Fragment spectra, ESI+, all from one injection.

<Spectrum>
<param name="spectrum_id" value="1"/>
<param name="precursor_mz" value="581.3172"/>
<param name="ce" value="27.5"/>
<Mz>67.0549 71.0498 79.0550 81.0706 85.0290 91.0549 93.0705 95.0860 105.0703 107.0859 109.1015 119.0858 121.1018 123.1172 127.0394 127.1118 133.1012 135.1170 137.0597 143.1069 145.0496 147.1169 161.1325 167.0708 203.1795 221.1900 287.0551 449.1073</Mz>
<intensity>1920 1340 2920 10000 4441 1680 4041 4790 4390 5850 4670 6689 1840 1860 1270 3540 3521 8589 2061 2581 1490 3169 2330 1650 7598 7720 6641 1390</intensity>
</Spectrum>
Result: Main product ions: 221.1900 C15H25O+, 203.1795 C15H23+, 135.1170 C10H15+, 81.0706 C6H9+. Likely formula C27H48O13 ([M+H]+, ion C27H49O13+). (p = 0.85).

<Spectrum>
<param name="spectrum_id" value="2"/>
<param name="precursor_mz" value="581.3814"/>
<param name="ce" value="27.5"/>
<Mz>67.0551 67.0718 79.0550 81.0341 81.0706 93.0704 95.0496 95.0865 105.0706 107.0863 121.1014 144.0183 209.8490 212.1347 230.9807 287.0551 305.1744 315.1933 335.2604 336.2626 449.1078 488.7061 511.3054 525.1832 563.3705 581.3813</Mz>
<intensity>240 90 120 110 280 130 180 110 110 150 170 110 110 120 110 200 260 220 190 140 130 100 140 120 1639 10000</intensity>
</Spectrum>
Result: Assigned ions: 563.3705 C34H52NaO5+, 315.1933 C18H28NaO3+, 305.1744 C18H25O4+, 95.0496 C6H7O+, 81.0706 C6H9+, 67.0551 C5H7+. Best ion formula, uncertain: C34H54NaO6+. (p = 0.84).

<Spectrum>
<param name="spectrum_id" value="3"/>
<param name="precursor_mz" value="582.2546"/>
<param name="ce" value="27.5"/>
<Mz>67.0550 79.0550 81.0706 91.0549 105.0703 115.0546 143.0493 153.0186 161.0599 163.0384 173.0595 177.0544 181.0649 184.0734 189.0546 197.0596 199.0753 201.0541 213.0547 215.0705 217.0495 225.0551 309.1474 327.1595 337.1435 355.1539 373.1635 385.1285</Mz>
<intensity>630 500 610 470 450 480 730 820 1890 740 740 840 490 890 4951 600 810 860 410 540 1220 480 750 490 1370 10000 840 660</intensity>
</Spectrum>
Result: Peaks explained: 355.1539 C21H23O5+, 189.0546 C11H9O3+. Likely formula C28H36O12 ([M+NH4]+, ion C28H40NO12+). (p = 0.82).

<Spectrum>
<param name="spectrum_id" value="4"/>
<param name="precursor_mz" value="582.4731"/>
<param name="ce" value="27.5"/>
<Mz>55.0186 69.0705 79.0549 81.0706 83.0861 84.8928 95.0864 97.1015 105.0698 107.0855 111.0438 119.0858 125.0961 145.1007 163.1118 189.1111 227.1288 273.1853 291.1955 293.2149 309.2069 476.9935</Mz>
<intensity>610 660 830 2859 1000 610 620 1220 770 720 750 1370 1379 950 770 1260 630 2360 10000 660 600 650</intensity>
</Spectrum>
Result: Tentative formulas, best first: C34H64NO6+ (68% of fragment height). Under C34H64NO6+: fragments: 291.1955 C18H27O3+, 273.1853 C18H25O2+, 125.0961 C8H13O+, 81.0706 C6H9+.

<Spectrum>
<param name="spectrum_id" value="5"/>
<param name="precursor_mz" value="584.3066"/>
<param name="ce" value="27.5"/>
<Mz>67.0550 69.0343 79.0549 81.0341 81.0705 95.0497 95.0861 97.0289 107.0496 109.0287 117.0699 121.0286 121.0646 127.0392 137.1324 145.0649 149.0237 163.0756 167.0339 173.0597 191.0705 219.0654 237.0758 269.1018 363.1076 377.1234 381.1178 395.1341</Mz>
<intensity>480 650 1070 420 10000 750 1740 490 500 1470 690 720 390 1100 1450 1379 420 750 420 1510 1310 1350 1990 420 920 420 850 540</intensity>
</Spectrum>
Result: Main product ions: 237.0758 C12H13O5+, 81.0705 C6H9+. Best ion formula, uncertain: C29H46NO11+. (p = 0.82).

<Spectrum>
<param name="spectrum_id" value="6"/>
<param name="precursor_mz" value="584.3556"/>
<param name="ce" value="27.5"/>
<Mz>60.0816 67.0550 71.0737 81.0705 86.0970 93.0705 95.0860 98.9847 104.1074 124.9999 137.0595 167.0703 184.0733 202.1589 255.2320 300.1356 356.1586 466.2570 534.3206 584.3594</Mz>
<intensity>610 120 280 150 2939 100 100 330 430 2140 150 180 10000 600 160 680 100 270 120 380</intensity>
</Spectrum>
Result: Tentative formulas, best first: C27H55NO10P+ (83% of fragment height); C32H51NNaO7+ (83% of fragment height). Under C27H55NO10P+: peaks explained: 184.0733 C5H15NO4P+, 86.0970 C5H12N+.

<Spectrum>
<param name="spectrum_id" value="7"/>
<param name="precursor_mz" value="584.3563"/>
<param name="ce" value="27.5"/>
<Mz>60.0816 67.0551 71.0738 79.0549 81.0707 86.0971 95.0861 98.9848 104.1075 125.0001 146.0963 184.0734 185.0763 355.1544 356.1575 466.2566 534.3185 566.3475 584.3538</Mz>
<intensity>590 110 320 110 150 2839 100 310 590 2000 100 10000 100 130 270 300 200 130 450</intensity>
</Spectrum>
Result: Tentative formulas, best first: C27H55NO10P+ (75% of fragment height); C32H51NNaO7+ (73% of fragment height). Top candidate: [M+H]+ of C27H54NO10P. Under C27H55NO10P+: peaks explained: 184.0734 C5H15NO4P+, 125.0001 C2H6O4P+, 86.0971 C5H12N+, 60.0816 C3H10N+.

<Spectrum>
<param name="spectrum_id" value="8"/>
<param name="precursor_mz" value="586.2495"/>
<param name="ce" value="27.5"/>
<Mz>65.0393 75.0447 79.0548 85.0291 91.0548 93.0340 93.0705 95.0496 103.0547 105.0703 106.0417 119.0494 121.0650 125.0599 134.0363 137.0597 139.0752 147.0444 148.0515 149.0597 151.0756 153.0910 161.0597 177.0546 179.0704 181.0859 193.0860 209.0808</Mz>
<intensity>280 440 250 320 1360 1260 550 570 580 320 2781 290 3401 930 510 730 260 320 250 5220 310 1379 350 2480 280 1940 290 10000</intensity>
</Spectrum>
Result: Main product ions: 209.0808 C11H13O4+, 181.0859 C10H13O3+, 177.0546 C10H9O3+, 153.0910 C9H13O2+, 149.0597 C9H9O2+, 121.0650 C8H9O+. [M+NH4]+ of C27H36O13; a weak lead is Citrusin B, COc1cc(C(O)C(CO)Oc2c(OC)cc(C=CCO)cc2OC)ccc1OC1OC(CO)C(O)C(O)C1O or something close to it. (p = 0.52).
Ranked candidates for C27H36O13 [M+NH4]+: 0.29 Citrusin B, COc1cc(C(O)C(CO)Oc2c(OC)cc(C=CCO)cc2OC)ccc1OC1OC(CO)C(O)C(O)C1O; 0.11 Guaiacylglycerol beta-sinapyl ether 7-O-glucoside, COc1cc(C(OC2OC(CO)C(O)C(O)C2O)C(CO)Oc2c(OC)cc(C=CCO)cc2OC)ccc1O; 0.03 COc1cc(C(O)C(CO)Oc2c(OC)cc(C=CCOC3OC(CO)C(O)C(O)C3O)cc2OC)ccc1O; 0.57 none of these

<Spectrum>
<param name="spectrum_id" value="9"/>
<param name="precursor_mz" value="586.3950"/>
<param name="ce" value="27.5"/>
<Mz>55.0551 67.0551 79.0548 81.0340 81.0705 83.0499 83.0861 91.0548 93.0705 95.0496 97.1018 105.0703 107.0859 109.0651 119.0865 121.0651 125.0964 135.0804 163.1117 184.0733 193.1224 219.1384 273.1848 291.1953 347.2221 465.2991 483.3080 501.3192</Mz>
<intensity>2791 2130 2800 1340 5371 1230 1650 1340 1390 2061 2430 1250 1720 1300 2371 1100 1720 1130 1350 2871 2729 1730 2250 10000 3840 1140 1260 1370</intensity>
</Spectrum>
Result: Low-mass fragments fit 125.0964 C8H13O+, 107.0859 C8H11+, 97.1018 C7H13+, 95.0496 C6H7O+, 79.0548 C6H7+.

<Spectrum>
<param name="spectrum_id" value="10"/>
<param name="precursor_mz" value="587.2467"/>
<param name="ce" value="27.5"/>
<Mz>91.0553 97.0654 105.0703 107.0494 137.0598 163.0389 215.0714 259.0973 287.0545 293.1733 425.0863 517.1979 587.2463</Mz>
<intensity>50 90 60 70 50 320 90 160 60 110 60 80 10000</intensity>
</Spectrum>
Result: Best ion formula, uncertain: C29H40NaO11+. (p = 0.81).

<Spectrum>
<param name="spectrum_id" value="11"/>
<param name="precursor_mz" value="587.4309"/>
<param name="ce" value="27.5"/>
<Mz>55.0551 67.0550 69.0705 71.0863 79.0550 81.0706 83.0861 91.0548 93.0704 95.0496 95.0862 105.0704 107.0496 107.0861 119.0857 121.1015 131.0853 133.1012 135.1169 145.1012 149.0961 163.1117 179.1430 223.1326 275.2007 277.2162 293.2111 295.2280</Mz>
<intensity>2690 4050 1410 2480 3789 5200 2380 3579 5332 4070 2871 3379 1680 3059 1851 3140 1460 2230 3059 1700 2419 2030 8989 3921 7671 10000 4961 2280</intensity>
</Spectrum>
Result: Fragments: 277.2162 C18H29O2+, 179.1430 C12H19O+. Best ion formula, uncertain: C36H59O6+. (p = 0.59).

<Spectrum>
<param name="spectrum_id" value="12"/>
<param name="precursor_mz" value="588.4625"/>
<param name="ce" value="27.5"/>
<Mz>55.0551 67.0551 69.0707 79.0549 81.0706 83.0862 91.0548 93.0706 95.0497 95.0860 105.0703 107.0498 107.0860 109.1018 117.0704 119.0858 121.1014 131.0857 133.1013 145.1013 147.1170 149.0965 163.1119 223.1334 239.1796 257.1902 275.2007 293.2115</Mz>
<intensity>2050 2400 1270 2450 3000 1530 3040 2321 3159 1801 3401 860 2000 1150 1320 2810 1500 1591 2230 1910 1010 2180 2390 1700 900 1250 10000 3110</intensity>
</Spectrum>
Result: Assigned ions: 293.2115 C18H29O3+, 275.2007 C18H27O2+, 105.0703 C8H9+, 95.0497 C6H7O+, 91.0548 C7H7+, 81.0706 C6H9+. Best ion formula, uncertain: C36H62NO5+. (p = 0.59).

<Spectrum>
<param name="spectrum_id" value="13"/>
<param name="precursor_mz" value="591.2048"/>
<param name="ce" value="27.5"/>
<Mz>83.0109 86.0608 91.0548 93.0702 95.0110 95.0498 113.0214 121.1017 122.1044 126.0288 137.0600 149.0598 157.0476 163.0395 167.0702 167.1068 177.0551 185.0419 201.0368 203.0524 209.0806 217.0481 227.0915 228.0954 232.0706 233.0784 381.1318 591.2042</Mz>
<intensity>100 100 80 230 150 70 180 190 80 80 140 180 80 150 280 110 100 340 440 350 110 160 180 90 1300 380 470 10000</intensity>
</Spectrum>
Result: Peaks explained: 381.1318 C20H22NaO6+, 233.0784 C11H14NaO4+, 203.0524 C6H12NaO6+, 201.0368 C6H10NaO6+, 185.0419 C6H10NaO5+, 167.0702 C9H11O3+. [M+Na]+ of C27H36O13; a weak lead is Guaiacylglycerol beta-sinapyl ether 7-O-glucoside, COc1cc(C(OC2OC(CO)C(O)C(O)C2O)C(CO)Oc2c(OC)cc(C=CCO)cc2OC)ccc1O or something close to it. (p = 0.51).
Ranked candidates for C27H36O13 [M+Na]+: 0.40 Guaiacylglycerol beta-sinapyl ether 7-O-glucoside, COc1cc(C(OC2OC(CO)C(O)C(O)C2O)C(CO)Oc2c(OC)cc(C=CCO)cc2OC)ccc1O; 0.09 COc1cc(C(O)C(COC2OC(CO)C(O)C(O)C2O)Oc2c(OC)cc(CC=CO)cc2OC)ccc1O; 0.06 COc1cc(C=CCO)ccc1OC(CO)C(OC1OC(CO)C(O)C(O)C1O)c1cc(OC)c(O)c(OC)c1; 0.06 Citrusin B, COc1cc(C(O)C(CO)Oc2c(OC)cc(C=CCO)cc2OC)ccc1OC1OC(CO)C(O)C(O)C1O; 0.04 COc1ccc(C(OC2OC(CO)C(O)C(O)C2O)C(CO)Oc2c(OC)cc(C=CCO)cc2OC)cc1O (in silico); 0.35 none of these

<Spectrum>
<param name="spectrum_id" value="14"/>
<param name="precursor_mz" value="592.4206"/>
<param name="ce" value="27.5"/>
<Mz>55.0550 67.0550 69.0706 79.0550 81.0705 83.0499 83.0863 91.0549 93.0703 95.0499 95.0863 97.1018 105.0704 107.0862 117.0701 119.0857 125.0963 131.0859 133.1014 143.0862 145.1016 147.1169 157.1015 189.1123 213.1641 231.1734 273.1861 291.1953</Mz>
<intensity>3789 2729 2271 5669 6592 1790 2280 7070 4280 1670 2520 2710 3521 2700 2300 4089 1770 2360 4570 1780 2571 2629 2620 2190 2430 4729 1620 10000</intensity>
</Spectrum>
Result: Fragment formulas: 291.1953 C18H27O3+, 91.0549 C7H7+, 81.0705 C6H9+. Best ion formula, uncertain: C34H58NO7+. (p = 0.84).

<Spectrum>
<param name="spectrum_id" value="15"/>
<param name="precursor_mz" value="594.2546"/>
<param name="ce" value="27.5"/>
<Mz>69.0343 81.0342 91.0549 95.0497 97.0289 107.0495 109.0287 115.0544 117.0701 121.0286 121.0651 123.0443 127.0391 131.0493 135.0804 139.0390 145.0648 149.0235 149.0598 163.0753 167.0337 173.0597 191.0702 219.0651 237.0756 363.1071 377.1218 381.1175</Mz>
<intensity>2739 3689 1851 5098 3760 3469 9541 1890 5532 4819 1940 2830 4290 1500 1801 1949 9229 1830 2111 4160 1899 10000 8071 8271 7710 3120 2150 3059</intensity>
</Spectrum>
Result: Main product ions: 237.0756 C12H13O5+, 219.0651 C12H11O4+, 191.0702 C11H11O3+, 173.0597 C11H9O2+, 145.0648 C10H9O+, 109.0287 C6H5O2+. Best ion formula, uncertain: C29H40NO12+. (p = 0.84).

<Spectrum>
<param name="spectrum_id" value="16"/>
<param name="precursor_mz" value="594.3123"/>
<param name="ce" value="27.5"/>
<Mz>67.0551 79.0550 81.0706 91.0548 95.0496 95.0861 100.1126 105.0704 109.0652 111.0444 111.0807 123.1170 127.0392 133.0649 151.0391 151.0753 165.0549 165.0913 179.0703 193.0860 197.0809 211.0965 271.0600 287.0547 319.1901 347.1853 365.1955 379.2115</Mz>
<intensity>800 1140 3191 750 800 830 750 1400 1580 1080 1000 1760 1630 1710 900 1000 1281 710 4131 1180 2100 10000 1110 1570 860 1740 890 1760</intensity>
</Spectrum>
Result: Peaks explained: 211.0965 C11H15O4+, 197.0809 C10H13O4+, 179.0703 C10H11O3+, 81.0706 C6H9+. Best ion formula, uncertain: C27H48NO13+. (p = 0.76).

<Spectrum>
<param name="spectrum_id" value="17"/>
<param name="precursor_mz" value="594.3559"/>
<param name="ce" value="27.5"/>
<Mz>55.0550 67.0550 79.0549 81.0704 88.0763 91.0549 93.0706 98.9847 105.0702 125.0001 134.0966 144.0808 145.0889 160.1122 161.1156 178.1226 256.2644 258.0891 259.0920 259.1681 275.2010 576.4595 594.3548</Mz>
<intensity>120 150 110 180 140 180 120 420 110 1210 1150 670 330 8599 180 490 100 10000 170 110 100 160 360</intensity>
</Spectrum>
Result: Low-mass fragments fit 160.1122 C11H14N+, 144.0808 C10H10N+, 134.0966 C9H12N+. Tentative formulas, best first: C32H53NO7P+ (85% of fragment height).

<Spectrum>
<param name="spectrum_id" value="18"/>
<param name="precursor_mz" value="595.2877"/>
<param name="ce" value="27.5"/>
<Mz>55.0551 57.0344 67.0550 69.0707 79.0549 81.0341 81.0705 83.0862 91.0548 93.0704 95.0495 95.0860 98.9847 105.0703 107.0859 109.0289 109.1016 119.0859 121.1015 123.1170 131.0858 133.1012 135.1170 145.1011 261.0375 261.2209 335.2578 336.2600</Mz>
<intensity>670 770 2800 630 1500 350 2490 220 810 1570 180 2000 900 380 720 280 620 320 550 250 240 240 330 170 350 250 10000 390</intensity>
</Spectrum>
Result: Peaks explained: 335.2578 C21H35O3+, 95.0860 C7H11+, 93.0704 C7H9+, 81.0705 C6H9+, 79.0549 C6H7+, 67.0550 C5H7+. A weak lead: LPI 18:3, C27H47O12P, [M+H]+. (p = 0.64).

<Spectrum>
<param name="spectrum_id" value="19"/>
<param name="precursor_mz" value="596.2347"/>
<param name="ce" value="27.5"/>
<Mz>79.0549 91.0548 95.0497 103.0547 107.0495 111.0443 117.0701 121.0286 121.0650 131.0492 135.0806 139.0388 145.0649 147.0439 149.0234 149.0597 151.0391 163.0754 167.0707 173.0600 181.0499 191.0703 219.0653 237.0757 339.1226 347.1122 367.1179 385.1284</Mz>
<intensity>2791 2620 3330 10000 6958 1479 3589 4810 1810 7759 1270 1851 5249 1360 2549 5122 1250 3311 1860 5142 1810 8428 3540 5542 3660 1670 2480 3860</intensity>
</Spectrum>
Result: Fragment formulas: 237.0757 C12H13O5+, 191.0703 C11H11O3+, 145.0649 C10H9O+, 131.0492 C9H7O+, 107.0495 C7H7O+, 103.0547 C8H7+. Best ion formula, uncertain: C28H38NO13+. (p = 0.58).
